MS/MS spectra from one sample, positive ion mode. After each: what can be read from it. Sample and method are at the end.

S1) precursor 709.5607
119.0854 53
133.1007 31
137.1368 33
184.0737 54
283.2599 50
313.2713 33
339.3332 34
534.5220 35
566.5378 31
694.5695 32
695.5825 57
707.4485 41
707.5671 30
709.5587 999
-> Tentative composition C41H78N2O5P+. A better scan would help confirm this. Observed at 723 s.

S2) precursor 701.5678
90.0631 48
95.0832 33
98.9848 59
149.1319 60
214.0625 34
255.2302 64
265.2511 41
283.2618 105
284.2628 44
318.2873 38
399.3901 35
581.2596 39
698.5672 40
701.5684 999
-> Low-mass fragments fit 149.1319 C11H17+. No confident formula. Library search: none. Observed at 717 s.

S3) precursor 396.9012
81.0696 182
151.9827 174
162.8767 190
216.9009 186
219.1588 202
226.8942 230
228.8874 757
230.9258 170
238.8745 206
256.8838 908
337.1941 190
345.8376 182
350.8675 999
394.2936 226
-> Likely inorganic or metal-containing ion. Estimated probability 0.65. Observed at 774 s.

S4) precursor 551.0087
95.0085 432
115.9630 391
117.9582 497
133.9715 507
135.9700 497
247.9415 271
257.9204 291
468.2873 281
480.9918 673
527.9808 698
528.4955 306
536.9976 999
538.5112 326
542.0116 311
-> Likely inorganic or metal-containing ion. Estimated probability 0.65. Observed at 751 s.

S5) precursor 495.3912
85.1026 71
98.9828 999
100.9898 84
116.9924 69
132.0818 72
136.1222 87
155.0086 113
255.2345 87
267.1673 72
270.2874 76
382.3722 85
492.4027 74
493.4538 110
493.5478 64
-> No confident formula. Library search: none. Observed at 711 s.

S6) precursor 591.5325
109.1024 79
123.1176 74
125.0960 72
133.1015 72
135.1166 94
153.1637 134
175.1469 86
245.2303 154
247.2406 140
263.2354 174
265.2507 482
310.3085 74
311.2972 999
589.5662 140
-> Tentative composition C38H71O4+. A better scan would help confirm this. Observed at 714 s.

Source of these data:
Species: Homo sapiens
Acquired on: maXis
Preparation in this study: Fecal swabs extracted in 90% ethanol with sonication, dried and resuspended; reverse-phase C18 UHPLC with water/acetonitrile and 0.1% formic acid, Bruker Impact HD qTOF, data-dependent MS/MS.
Extract: 90% ethanol
Material: feces (swab extract)
Study: AMG 500 09202016
MassIVE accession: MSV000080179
